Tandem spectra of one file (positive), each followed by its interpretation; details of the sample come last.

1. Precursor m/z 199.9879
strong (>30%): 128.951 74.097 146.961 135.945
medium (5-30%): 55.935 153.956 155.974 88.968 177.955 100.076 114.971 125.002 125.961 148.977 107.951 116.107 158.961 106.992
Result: Likely iron adduct ion: FeC5H8N2O3+. Confidence 0.96. Retention 4.3 min.

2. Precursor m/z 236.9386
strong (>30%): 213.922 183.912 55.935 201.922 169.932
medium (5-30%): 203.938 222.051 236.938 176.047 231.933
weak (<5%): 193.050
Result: Reads as inorganic or metal-containing ion. Confidence 0.80. Retention 4.4 min.

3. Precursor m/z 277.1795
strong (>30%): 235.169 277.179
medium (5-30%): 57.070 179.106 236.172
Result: By mass alone: 57.070 C4H9+. Retention 4.4 min.

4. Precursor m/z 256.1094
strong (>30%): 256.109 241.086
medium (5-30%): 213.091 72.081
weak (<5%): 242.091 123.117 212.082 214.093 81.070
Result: Likely calcium adduct ion: CaC10H20N2O3+. Confidence 0.64. Retention 4.4 min.

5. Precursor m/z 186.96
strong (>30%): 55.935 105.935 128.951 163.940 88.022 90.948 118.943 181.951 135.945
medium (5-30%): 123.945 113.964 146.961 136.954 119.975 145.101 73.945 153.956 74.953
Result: Reads as inorganic or metal-containing ion. Confidence 0.80. Retention 4.4 min.

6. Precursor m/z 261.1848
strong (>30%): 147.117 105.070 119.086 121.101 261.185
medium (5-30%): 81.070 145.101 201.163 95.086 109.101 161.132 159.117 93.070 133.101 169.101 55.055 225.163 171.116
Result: By mass alone: 159.117 C12H15+, 147.117 C11H15+, 145.101 C11H13+, 119.086 C9H11+, 109.101 C8H13+, 105.070 C8H9+, 95.086 C7H11+, 93.070 C7H9+, 81.070 C6H9+, 55.055 C4H7+. Retention 4.4 min.

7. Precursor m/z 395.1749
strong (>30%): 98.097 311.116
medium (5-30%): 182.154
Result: By mass alone: 98.097 C6H12N+. Retention 4.4 min.

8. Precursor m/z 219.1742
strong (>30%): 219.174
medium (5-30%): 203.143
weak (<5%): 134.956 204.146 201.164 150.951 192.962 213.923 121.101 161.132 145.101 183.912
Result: Unassigned. Retention 4.4 min.

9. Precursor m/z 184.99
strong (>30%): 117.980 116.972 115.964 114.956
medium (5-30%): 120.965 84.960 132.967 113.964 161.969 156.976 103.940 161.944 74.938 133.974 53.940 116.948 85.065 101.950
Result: Reads as inorganic or metal-containing ion. Confidence 0.80. Retention 4.4 min.

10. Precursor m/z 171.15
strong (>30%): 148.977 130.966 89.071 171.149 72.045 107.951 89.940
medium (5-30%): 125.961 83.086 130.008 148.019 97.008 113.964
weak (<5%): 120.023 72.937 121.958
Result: By mass alone: 89.071 C3H9N2O+, 83.086 C6H11+, 72.045 C3H6NO+. Retention 4.5 min.

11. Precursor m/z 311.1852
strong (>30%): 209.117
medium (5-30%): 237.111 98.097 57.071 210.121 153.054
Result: By mass alone: 153.054 C8H9O3+, 98.097 C6H12N+. Retention 4.5 min.

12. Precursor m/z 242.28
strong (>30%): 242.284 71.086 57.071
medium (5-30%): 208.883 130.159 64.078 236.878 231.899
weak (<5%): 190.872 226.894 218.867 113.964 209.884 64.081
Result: Not annotated. Retention 4.5 min.

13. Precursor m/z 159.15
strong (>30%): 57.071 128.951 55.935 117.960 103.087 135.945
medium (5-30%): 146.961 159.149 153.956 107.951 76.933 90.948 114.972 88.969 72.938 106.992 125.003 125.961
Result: By mass alone: 103.087 C4H11N2O+. Retention 4.5 min.

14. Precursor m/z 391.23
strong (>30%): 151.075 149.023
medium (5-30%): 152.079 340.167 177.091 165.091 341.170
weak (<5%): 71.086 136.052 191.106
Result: Ion C22H32NO5+, likely [M+NH4]+ of C22H28O5; structure open. The selected precursor is its M+1 isotope peak. Confidence 0.80. Retention 4.5 min.

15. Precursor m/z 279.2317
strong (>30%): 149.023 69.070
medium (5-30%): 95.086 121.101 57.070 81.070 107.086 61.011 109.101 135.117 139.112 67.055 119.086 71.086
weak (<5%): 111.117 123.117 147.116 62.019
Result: By mass alone: 139.112 C9H15O+, 135.117 C10H15+, 119.086 C9H11+, 109.101 C8H13+, 107.086 C8H11+, 95.086 C7H11+, 81.070 C6H9+, 71.086 C5H11+, 69.070 C5H9+, 67.055 C5H7+, 57.070 C4H9+. Retention 4.6 min.

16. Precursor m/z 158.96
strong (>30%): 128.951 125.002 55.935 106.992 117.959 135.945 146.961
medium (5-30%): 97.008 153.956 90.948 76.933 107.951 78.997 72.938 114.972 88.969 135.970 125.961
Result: Reads as inorganic or metal-containing ion. Confidence 0.80. Retention 4.6 min.

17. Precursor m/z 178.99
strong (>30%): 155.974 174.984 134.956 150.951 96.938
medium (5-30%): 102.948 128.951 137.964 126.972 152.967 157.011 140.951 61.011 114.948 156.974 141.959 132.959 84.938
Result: Reads as inorganic or metal-containing ion. Confidence 0.80. Retention 4.6 min.

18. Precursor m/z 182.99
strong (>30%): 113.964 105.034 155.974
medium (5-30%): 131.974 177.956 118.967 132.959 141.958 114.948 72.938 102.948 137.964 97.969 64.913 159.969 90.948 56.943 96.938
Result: Reads as inorganic or metal-containing ion. Confidence 0.80. Retention 4.6 min.

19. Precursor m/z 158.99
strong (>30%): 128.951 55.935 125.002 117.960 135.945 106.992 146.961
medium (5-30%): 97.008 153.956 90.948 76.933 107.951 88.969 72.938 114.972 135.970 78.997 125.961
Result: Reads as inorganic or metal-containing ion. Confidence 0.80. Retention 4.7 min.

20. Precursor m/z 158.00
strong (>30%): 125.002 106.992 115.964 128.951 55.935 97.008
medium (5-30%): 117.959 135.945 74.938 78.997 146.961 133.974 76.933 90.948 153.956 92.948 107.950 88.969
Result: Reads as inorganic or metal-containing ion. Confidence 0.80. Retention 4.7 min.

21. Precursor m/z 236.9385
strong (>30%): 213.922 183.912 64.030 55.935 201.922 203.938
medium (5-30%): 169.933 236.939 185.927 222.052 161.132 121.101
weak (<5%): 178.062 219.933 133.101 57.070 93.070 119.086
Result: Reads as inorganic or metal-containing ion. Confidence 0.80. Retention 4.8 min.

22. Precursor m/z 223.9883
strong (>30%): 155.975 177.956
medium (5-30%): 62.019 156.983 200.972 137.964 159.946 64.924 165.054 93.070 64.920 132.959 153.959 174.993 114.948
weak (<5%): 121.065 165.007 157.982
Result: Reads as inorganic or metal-containing ion. Confidence 0.80. Retention 4.8 min.

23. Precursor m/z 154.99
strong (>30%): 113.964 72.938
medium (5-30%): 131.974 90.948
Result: Reads as inorganic or metal-containing ion. Confidence 0.80. Retention 4.8 min.

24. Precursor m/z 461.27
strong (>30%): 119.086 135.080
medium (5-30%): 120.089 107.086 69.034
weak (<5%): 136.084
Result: By mass alone: 135.080 C9H11O+, 119.086 C9H11+, 107.086 C8H11+, 69.034 C4H5O+. Retention 4.8 min.

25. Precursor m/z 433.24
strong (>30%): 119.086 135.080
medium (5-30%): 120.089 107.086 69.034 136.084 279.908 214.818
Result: By mass alone: 135.080 C9H11O+, 119.086 C9H11+, 107.086 C8H11+. Retention 4.9 min.

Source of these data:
Species: Euphorbiaceae
Mass spectrometer: Q-Exactive Plus
Preparation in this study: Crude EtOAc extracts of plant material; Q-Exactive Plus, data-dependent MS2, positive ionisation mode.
Material: plant crude extract
Extract: ethyl acetate
Method: Q-Exactive Plus, ddMS2, positive mode
Setting: New Caledonia
Study: New Caledonian Euphorbiaceae part1
